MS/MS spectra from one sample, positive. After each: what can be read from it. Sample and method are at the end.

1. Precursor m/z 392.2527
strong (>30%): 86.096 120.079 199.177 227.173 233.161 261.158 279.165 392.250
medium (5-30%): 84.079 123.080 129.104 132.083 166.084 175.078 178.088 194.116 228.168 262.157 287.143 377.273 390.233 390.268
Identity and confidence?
Ion formula probably C21H34N3O4+. Elutes at 3.5 min.
Structure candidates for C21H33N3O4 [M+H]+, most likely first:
- Leu-Leu-Phe, CC(C)CC(N)C(=O)NC(CC(C)C)C(=O)NC(Cc1ccccc1)C(=O)O: 14%
- Leu-Phe-Leu, CC(C)CC(N)C(=O)NC(Cc1ccccc1)C(=O)NC(CC(C)C)C(=O)O: 11%
- Ile-Phe-Leu, CCC(C)C(N)C(=O)NC(Cc1ccccc1)C(=O)NC(CC(C)C)C(=O)O: 8%
- Ile-Leu-Phe, CCC(C)C(N)C(=O)NC(CC(C)C)C(=O)NC(Cc1ccccc1)C(=O)O: 6%
- Leu-Phe-Ile, CCC(C)C(NC(=O)C(Cc1ccccc1)NC(=O)C(N)CC(C)C)C(=O)O: 6%
- none of these: 55%
Fragment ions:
- m/z 392.250 precursor
- m/z 279.165 C15H23N2O3+ loss of C6H11NO
- m/z 262.157 C19H20N+ loss of C2H14N2O4
- m/z 261.158 C15H21N2O2+ loss of C6H13NO2
- m/z 233.161 C14H21N2O+ loss of C7H13NO3
- m/z 228.168 C11H22N3O2+ loss of C10H12O2
- m/z 227.173 C12H23N2O2+ loss of C9H11NO2
- m/z 199.177 C11H23N2O+ loss of C10H11NO3
- m/z 194.116 C11H16NO2+ loss of C10H18N2O2
- m/z 166.084 C9H12NO2+
- m/z 123.080 C8H11O+
- m/z 120.079 C8H10N+
- m/z 86.096 C5H12N+
- m/z 84.079 C5H10N+

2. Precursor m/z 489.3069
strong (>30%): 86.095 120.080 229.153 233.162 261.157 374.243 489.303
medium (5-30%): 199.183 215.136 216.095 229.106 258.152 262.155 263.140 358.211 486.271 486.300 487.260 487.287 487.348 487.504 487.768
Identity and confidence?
Ion formula probably C26H41N4O5+. A better scan would help confirm this. Elutes at 3.7 min.
Fragment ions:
- m/z 489.303 precursor
- m/z 374.243 C21H32N3O3+ loss of C5H9NO2
- m/z 263.140 C19H19O+
- m/z 262.155 C19H20N+
- m/z 261.157 C15H21N2O2+
- m/z 233.162 C14H21N2O+
- m/z 229.153 C11H21N2O3+
- m/z 216.095 C8H14N3O4+
- m/z 215.136 C10H19N2O3+
- m/z 120.080 C8H10N+
- m/z 86.095 C5H12N+

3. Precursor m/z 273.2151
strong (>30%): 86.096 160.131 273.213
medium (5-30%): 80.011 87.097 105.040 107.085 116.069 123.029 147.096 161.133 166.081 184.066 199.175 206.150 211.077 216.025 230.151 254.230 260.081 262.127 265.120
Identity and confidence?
Ion C14H29N2O3+, likely [M+H]+ of C14H28N2O3; structure open. A better scan would help confirm this. Elutes at 3.6 min.
Fragment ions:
- m/z 273.213 precursor
- m/z 206.150 C13H20NO+ loss of CH9NO2
- m/z 160.131 C8H18NO2+ loss of C6H11NO
- m/z 116.069 C5H10NO2+ loss of C9H19NO
- m/z 107.085 C8H11+ loss of C6H18N2O3
- m/z 86.096 C5H12N+ loss of C9H17NO3

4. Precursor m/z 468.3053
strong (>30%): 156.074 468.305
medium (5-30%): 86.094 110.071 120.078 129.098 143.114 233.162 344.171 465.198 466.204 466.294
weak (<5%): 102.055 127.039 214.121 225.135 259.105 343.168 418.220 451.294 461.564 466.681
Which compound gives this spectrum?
Ion formula probably C24H42N3O6+. A better scan would help confirm this. Elutes at 3.7 min.
Fragment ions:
- m/z 468.305 precursor
- m/z 233.162 C14H21N2O+
- m/z 225.135 C15H17N2+
- m/z 214.121 C14H16NO+
- m/z 156.074 C6H10N3O2+
- m/z 127.039 C6H7O3+
- m/z 120.078 C8H10N+
- m/z 110.071 C5H8N3+
- m/z 102.055 C4H8NO2+
- m/z 86.094 C5H12N+

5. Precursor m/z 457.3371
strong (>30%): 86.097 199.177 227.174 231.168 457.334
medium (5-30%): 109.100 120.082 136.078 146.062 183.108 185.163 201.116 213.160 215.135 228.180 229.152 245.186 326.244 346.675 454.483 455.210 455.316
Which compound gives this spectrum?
Ion C23H45N4O5+, likely [M+H]+ of C23H44N4O5; structure open. Elutes at 3.5 min.
Fragment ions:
- m/z 457.334 precursor
- m/z 326.244 C22H32NO+ loss of CH13N3O4
- m/z 231.168 C11H23N2O3+
- m/z 229.152 C11H21N2O3+
- m/z 227.174 C12H23N2O2+
- m/z 213.160 C11H21N2O2+
- m/z 199.177 C11H23N2O+
- m/z 185.163 C10H21N2O+
- m/z 183.108 C4H15N4O4+
- m/z 109.100 C8H13+
- m/z 86.097 C5H12N+

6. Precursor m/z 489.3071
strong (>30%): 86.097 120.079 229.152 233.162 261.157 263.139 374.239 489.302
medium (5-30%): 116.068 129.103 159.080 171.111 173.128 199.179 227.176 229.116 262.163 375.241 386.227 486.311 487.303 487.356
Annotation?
Ion formula probably C26H41N4O5+. A better scan would help confirm this. Elutes at 3.6 min.
Fragment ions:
- m/z 489.302 precursor
- m/z 386.227 C23H32NO4+ loss of C3H9N3O
- m/z 374.239 C21H32N3O3+ loss of C5H9NO2
- m/z 263.139 C19H19O+
- m/z 261.157 C15H21N2O2+
- m/z 233.162 C14H21N2O+
- m/z 229.152 C11H21N2O3+
- m/z 229.116 C10H17N2O4+
- m/z 227.176 C17H23+
- m/z 199.179 C11H23N2O+
- m/z 173.128 C8H17N2O2+
- m/z 171.111 C8H15N2O2+
- m/z 159.080 C11H11O+
- m/z 120.079 C8H10N+
- m/z 86.097 C5H12N+

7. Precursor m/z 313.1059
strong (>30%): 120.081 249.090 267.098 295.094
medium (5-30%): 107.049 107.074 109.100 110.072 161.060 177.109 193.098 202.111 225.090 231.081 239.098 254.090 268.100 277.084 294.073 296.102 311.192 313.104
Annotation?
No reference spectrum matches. No formula scored well. Losses from the precursor: H2O to 295.094, 2 H2O to 277.084, CH2O2 to 267.098, CH2O2 + H2O to 249.090. Elutes at 3.4 min.

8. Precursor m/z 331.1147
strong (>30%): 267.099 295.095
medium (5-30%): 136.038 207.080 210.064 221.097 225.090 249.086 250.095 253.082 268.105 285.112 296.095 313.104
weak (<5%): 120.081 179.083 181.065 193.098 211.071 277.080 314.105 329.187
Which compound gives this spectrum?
Ion C18H19O6+, likely [M+H]+ of C18H18O6; structure open. Elutes at 3.4 min.
Structure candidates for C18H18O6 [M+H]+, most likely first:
- O=C(O)CCc1ccc(O)c(-c2cc(CCC(=O)O)ccc2O)c1: 26%
- O=C(O)CCc1ccc(Oc2cc(CCC(=O)O)ccc2O)cc1: 8%
- none of these: 66%
Fragment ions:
- m/z 313.104 C18H17O5+ loss of H2O
- m/z 295.095 C18H15O4+ loss of 2 H2O
- m/z 285.112 C17H17O4+ loss of CH2O2
- m/z 267.099 C17H15O3+ loss of CH2O2 + H2O
- m/z 253.082 C16H13O3+ loss of C2H6O3
- m/z 225.090 C15H13O2+ loss of C3H6O4
- m/z 207.080 C15H11O+ loss of C3H8O5
- m/z 179.083 C14H11+ loss of C4H8O6

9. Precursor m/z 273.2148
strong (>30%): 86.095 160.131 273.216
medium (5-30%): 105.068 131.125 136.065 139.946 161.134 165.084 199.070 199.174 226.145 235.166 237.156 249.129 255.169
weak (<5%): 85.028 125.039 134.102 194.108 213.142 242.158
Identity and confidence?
Ion C14H29N2O3+, likely [M+H]+ of C14H28N2O3; structure open. A better scan would help confirm this. Elutes at 3.5 min.
Fragment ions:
- m/z 273.216 precursor
- m/z 160.131 C8H18NO2+ loss of C6H11NO
- m/z 105.068 C8H9+ loss of C6H20N2O3
- m/z 86.095 C5H12N+ loss of C9H17NO3
- m/z 85.028 C4H5O2+ loss of C10H24N2O

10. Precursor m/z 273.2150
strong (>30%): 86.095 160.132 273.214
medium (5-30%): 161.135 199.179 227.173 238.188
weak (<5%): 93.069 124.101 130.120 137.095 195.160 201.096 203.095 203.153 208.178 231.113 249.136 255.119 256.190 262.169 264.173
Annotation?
Ion C14H29N2O3+, likely [M+H]+ of C14H28N2O3; structure open. A better scan would help confirm this. Elutes at 3.6 min.
Fragment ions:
- m/z 273.214 precursor
- m/z 256.190 C14H26NO3+ loss of NH3
- m/z 227.173 C12H23N2O2+ loss of C2H6O
- m/z 203.153 C13H19N2+ loss of CH10O3
- m/z 199.179 C11H23N2O+ loss of C3H6O2
- m/z 160.132 C8H18NO2+ loss of C6H11NO
- m/z 137.095 C9H13O+ loss of C5H16N2O2
- m/z 93.069 C7H9+ loss of C7H20N2O3
- m/z 86.095 C5H12N+ loss of C9H17NO3

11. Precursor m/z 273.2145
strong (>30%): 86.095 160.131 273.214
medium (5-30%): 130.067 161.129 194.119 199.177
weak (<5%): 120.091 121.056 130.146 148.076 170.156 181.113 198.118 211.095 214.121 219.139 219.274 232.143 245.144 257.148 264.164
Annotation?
Ion C14H29N2O3+, likely [M+H]+ of C14H28N2O3; structure open. A better scan would help confirm this. Elutes at 3.6 min.
Fragment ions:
- m/z 273.214 precursor
- m/z 199.177 C11H23N2O+ loss of C3H6O2
- m/z 160.131 C8H18NO2+ loss of C6H11NO
- m/z 148.076 C9H10NO+ loss of C5H19NO2
- m/z 86.095 C5H12N+ loss of C9H17NO3

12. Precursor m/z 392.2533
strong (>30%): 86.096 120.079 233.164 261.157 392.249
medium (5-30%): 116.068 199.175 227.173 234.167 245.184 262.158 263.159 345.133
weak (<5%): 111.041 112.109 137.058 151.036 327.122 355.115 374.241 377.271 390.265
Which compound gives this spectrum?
[M+H]+ of C21H33N3O4; a weak lead is Phe-Ile-Leu, CCC(C)C(NC(=O)C(N)Cc1ccccc1)C(=O)NC(CC(C)C)C(=O)O or something close to it. Likely class: Polypeptides. Elutes at 3.5 min.
Fragment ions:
- m/z 392.249 precursor
- m/z 374.241 C21H32N3O3+ loss of H2O
- m/z 261.157 C15H21N2O2+ loss of C6H13NO2
- m/z 245.184 C12H25N2O3+ loss of C9H9NO
- m/z 233.164 C14H21N2O+ loss of C7H13NO3
- m/z 227.173 C12H23N2O2+ loss of C9H11NO2
- m/z 137.058 C8H9O2+
- m/z 120.079 C8H10N+
- m/z 86.096 C5H12N+

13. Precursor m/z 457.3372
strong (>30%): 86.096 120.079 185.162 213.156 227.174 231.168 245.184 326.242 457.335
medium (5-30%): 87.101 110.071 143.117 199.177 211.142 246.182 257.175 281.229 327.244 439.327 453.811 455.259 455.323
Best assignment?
Ion formula probably C23H45N4O5+. Elutes at 3.6 min.
Fragment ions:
- m/z 457.335 precursor
- m/z 439.327 C23H43N4O4+ loss of H2O
- m/z 281.229 C15H29N4O+ loss of C8H16O4
- m/z 246.182 C16H24NO+
- m/z 245.184 C12H25N2O3+
- m/z 231.168 C11H23N2O3+
- m/z 227.174 C12H23N2O2+
- m/z 213.156 C11H21N2O2+
- m/z 211.142 C11H19N2O2+
- m/z 199.177 C11H23N2O+
- m/z 185.162 C10H21N2O+
- m/z 143.117 C7H15N2O+
- m/z 120.079 C8H10N+
- m/z 110.071 C5H8N3+
- m/z 86.096 C5H12N+

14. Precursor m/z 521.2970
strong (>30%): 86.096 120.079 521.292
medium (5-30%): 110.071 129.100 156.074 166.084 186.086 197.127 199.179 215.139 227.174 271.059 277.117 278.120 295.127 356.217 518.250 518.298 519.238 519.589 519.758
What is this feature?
Ion C26H41N4O7+, likely [M+H]+ of C26H40N4O7; structure open. A better scan would help confirm this. Elutes at 3.4 min.
Structure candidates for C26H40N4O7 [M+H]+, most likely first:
- CCC(C)C(N)C(=O)NC(C(=O)NC(CCC(=O)O)C(=O)NC(Cc1ccccc1)C(=O)O)C(C)CC (in silico): 10%
- CCC(C)C(N)C(=O)NC(CC(C)C)C(=O)NC(CCC(=O)O)C(=O)NC(Cc1ccccc1)C(=O)O (in silico): 4%
- CCC(C)C(NC(=O)C(N)CC(C)C)C(=O)NC(CCC(=O)O)C(=O)NC(Cc1ccccc1)C(=O)O (in silico): 4%
- none of these: 82%
Fragment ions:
- m/z 521.292 precursor
- m/z 295.127 C14H19N2O5+
- m/z 227.174 C12H23N2O2+
- m/z 199.179 C11H23N2O+
- m/z 197.127 C10H17N2O2+
- m/z 186.086 C7H12N3O3+
- m/z 166.084 C9H12NO2+
- m/z 156.074 C6H10N3O2+
- m/z 129.100 C6H13N2O+
- m/z 120.079 C8H10N+
- m/z 110.071 C5H8N3+
- m/z 86.096 C5H12N+

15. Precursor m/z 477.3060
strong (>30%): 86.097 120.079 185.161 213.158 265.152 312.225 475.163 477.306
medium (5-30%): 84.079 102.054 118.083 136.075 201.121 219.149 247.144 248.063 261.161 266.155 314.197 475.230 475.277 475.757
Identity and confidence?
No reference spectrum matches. No formula scored well. Low-mass fragments fit 102.054 C4H8NO2+, 86.097 C5H12N+, 84.079 C5H10N+. Commonly read as 86.097 (leucine or isoleucine immonium), 84.079 (lysine or pipecolate immonium), though other structures fit. Elutes at 3.5 min.

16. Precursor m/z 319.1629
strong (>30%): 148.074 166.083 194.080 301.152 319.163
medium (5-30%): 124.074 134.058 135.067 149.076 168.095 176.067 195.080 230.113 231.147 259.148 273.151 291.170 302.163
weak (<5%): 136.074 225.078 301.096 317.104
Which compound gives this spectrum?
Ion C17H23N2O4+, likely [M+H]+ of C17H22N2O4; structure open. Elutes at 3.6 min.
Fragment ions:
- m/z 319.163 precursor
- m/z 301.152 C17H21N2O3+ loss of H2O
- m/z 291.170 C16H23N2O3+ loss of CO
- m/z 231.147 C14H19N2O+ loss of C3H4O3
- m/z 194.080 C10H12NO3+ loss of C7H11NO
- m/z 148.074 C9H10NO+ loss of C8H13NO3
- m/z 136.074 C8H10NO+ loss of C9H13NO3
- m/z 134.058 C8H8NO+ loss of C9H15NO3
- m/z 124.074 C7H10NO+ loss of C10H13NO3

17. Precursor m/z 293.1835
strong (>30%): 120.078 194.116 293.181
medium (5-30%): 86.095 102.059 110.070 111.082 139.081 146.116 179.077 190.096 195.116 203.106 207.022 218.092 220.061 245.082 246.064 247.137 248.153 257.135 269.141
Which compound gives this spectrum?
Ion C16H25N2O3+, likely [M+H]+ of C16H24N2O3; structure open. A better scan would help confirm this. Elutes at 3.4 min.
Structure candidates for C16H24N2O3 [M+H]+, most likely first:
- COC(=O)C(CC(C)C)NC(=O)C(N)Cc1ccccc1: 12%
- COC(=O)C(Cc1ccccc1)NC(=O)C(N)CC(C)C: 7%
- CCOC(=O)C(Cc1ccccc1)NC(=O)C(N)C(C)C: 4%
- none of these: 77%
Fragment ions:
- m/z 293.181 precursor
- m/z 203.106 C13H15O2+ loss of C3H10N2O
- m/z 195.116 C15H15+ loss of CH10N2O3
- m/z 194.116 C11H16NO2+ loss of C5H9NO
- m/z 146.116 C7H16NO2+ loss of C9H9NO
- m/z 86.095 C5H12N+

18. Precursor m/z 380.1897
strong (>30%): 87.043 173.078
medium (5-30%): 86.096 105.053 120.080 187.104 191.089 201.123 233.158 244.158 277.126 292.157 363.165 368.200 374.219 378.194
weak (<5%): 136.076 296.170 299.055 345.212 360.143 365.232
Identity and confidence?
Ion formula probably C16H30NO9+. This ion alone may not settle the call. Elutes at 3.5 min.
Fragment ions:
- m/z 296.170 C12H26NO7+ loss of C4H4O2
- m/z 277.126 C12H21O7+ loss of C4H9NO2
- m/z 191.089 C8H15O5+ loss of C8H15NO4
- m/z 173.078 C8H13O4+
- m/z 105.053 C4H9O3+
- m/z 87.043 C4H7O2+

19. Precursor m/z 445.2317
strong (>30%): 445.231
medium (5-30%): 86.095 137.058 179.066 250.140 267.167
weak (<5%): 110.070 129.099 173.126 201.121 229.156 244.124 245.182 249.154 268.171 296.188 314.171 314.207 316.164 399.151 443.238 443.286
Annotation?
Ion C24H33N2O6+, likely [M+H]+ of C24H32N2O6; structure open. Elutes at 3.4 min.
Structure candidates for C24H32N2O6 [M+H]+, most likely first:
- JBIR-94, COc1cc(CCC(=O)NCCCCNC(=O)CCc2ccc(O)c(OC)c2)ccc1O: 43%
- none of these: 57%
Fragment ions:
- m/z 445.231 precursor
- m/z 314.207 C20H28NO2+ loss of C4H5NO4
- m/z 314.171 C19H24NO3+ loss of C5H9NO3
- m/z 267.167 C14H23N2O3+ loss of C10H10O3
- m/z 250.140 C14H20NO3+ loss of C10H13NO3
- m/z 245.182 C12H25N2O3+
- m/z 229.156 C16H21O+
- m/z 201.121 C9H17N2O3+
- m/z 179.066 C5H11N2O5+
- m/z 173.126 C8H17N2O2+
- m/z 137.058 C8H9O2+
- m/z 86.095 C5H12N+

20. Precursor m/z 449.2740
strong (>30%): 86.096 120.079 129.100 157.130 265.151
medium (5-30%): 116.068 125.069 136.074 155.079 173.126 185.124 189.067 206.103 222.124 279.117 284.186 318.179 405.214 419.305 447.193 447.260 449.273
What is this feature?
The ion is C23H37N4O5+. A better scan would help confirm this. Elutes at 3.3 min.
Structure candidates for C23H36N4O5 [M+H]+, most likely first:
- CC(C)CC(NC(=O)C(Cc1ccccc1)NC(=O)C(C)NC(=O)C(N)C(C)C)C(=O)O: 7%
- CC(C)CC(NC(=O)C(NC(=O)C(C)NC(=O)C(N)Cc1ccccc1)C(C)C)C(=O)O (in silico): 3%
- none of these: 90%
Fragment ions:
- m/z 449.273 precursor
- m/z 222.124 C16H16N+
- m/z 189.067 C15H9+
- m/z 173.126 C8H17N2O2+
- m/z 155.079 C7H11N2O2+
- m/z 136.074 C8H10NO+
- m/z 129.100 C6H13N2O+
- m/z 125.069 C6H9N2O+
- m/z 120.079 C8H10N+
- m/z 86.096 C5H12N+

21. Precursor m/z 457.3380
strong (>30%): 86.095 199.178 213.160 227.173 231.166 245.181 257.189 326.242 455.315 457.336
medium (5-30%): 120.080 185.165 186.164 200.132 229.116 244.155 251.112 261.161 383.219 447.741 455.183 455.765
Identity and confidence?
Ion C23H45N4O5+, likely [M+H]+ of C23H44N4O5; structure open. A better scan would help confirm this. Elutes at 3.5 min.
Fragment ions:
- m/z 457.336 precursor
- m/z 251.112 C11H15N4O3+
- m/z 245.181 C12H25N2O3+
- m/z 231.166 C11H23N2O3+
- m/z 229.116 C10H17N2O4+
- m/z 227.173 C12H23N2O2+
- m/z 213.160 C16H21+
- m/z 199.178 C11H23N2O+
- m/z 185.165 C10H21N2O+
- m/z 120.080 C8H10N+
- m/z 86.095 C5H12N+

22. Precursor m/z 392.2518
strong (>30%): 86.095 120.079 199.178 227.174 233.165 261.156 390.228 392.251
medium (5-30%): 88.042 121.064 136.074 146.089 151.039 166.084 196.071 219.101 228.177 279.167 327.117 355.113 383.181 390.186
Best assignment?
[M+H]+ of C21H33N3O4; a weak lead is Phe-Ile-Leu, CCC(C)C(NC(=O)C(N)Cc1ccccc1)C(=O)NC(CC(C)C)C(=O)O or something close to it. A better scan would help confirm this. Elutes at 3.5 min.
Fragment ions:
- m/z 392.251 precursor
- m/z 279.167 C15H23N2O3+ loss of C6H11NO
- m/z 261.156 C15H21N2O2+ loss of C6H13NO2
- m/z 227.174 C12H23N2O2+ loss of C9H11NO2
- m/z 219.101 C13H15O3+ loss of C8H19N3O
- m/z 199.178 C11H23N2O+ loss of C10H11NO3
- m/z 196.071 C8H10N3O3+ loss of C13H24O
- m/z 166.084 C9H12NO2+
- m/z 136.074 C8H10NO+
- m/z 121.064 C8H9O+
- m/z 120.079 C8H10N+
- m/z 86.095 C5H12N+

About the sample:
Organism: Mus musculus
Acquired on: maXis
Preparation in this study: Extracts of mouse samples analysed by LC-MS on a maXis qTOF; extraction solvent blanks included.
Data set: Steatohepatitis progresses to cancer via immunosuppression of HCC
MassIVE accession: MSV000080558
